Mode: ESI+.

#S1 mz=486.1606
over 60% | 114.0915
5 to 25% | 125.0596 [C7H9O2+], 341.1019 [C19H17O6+], 359.1124 [C19H19O7+], 369.0977 [C20H17O7+], 387.1074 [C20H19O8+ (loss of CH9NO4)], 405.1203, 415.0997, 433.1135 [C21H21O10+ (loss of 2 H2O + NH3)], 451.1278, 469.1389
up to 5% | 313.1070 [C18H17O5+], 377.1224 [C19H21O8+], 387.1490
Assignment: Best ion formula, uncertain: C21H28NO12+. tR 2.6 min.

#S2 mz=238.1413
over 60% | 238.1414 [C11H21NNaO3+ (precursor)]
25 to 60% | 183.1017 [C10H15O3+ (loss of CH6NNa)]
5 to 25% | 99.0441 [C5H7O2+], 119.0856 [C9H11+], 123.0805 [C8H11O+], 147.0806 [C10H11O+ (loss of CH10NNaO2)], 165.0912 [C10H13O2+ (loss of CH8NNaO)], 203.0648, 221.0755
up to 5% | 95.0492 [C6H7O+], 95.0856 [C7H11+], 140.0791, 220.1517, 221.1170
Assignment: Best ion formula, uncertain: C11H21NNaO3+. Another ion of the same compound would help confirm this. tR 5.9 min.

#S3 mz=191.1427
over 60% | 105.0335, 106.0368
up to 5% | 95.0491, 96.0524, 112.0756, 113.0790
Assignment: Best ion formula, uncertain: C13H19O+. A better scan would help confirm this. tR 7.2 min.

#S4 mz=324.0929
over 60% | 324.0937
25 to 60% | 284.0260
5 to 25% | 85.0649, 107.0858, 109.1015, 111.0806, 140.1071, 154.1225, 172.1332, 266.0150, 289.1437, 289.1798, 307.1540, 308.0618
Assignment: By mass alone: 111.0806 C7H11O+, 109.1015 C8H13+, 107.0858 C8H11+, 85.0649 C5H9O+. tR 7.6 min.

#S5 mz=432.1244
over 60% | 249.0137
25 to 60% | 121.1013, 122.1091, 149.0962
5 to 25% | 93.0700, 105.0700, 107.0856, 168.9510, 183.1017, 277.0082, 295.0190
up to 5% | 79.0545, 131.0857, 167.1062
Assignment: By mass alone: 149.0962 C10H13O+, 121.1013 C9H13+, 107.0856 C8H11+, 105.0700 C8H9+, 93.0700 C7H9+. tR 8.1 min.

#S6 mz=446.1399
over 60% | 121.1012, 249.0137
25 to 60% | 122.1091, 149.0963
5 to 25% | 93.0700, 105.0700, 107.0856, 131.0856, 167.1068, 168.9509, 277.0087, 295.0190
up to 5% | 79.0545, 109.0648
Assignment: By mass alone: 167.1068 C10H15O2+, 149.0963 C10H13O+, 131.0856 C10H11+, 121.1012 C9H13+, 107.0856 C8H11+, 105.0700 C8H9+, 93.0700 C7H9+. tR 8.1 min.

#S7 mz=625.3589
over 60% | 151.0754 [C9H11O2+]
25 to 60% | 295.1729 [C17H27O2S+]
5 to 25% | 95.0855 [C7H11+], 135.0806 [C9H11O+], 277.1616 [C17H25OS+], 335.2025
up to 5% | 81.0703 [C6H9+], 89.0596, 107.0857, 123.0803 [C8H11O+], 165.0374 [C9H9OS+], 261.1490, 287.1635 [C18H23O3+], 557.4929
Assignment: Best ion formula, uncertain: C34H57O6S2+. tR 9.4 min.

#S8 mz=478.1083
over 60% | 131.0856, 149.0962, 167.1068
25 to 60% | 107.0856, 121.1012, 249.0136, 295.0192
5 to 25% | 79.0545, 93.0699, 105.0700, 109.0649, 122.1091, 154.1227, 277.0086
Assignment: By mass alone: 167.1068 C10H15O2+, 154.1227 C9H16NO+, 149.0962 C10H13O+, 131.0856 C10H11+, 121.1012 C9H13+, 109.0649 C7H9O+, 107.0856 C8H11+, 105.0700 C8H9+, 93.0699 C7H9+, 79.0545 C6H7+. Tentative formulas, best first: C16H26NNaO12P+ 0.22. tR 10.2 min.

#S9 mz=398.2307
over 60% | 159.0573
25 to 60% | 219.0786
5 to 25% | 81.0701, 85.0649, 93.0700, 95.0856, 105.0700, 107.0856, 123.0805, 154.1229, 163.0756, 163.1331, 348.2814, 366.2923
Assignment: By mass alone: 163.1331 C8H19O3+, 154.1229 C9H16NO+, 123.0805 C8H11O+, 107.0856 C8H11+, 105.0700 C8H9+, 95.0856 C7H11+, 93.0700 C7H9+, 85.0649 C5H9O+, 81.0701 C6H9+. tR 10.3 min.

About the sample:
Source given for the study: environmental samples
Acquired on: Q Exactive
Study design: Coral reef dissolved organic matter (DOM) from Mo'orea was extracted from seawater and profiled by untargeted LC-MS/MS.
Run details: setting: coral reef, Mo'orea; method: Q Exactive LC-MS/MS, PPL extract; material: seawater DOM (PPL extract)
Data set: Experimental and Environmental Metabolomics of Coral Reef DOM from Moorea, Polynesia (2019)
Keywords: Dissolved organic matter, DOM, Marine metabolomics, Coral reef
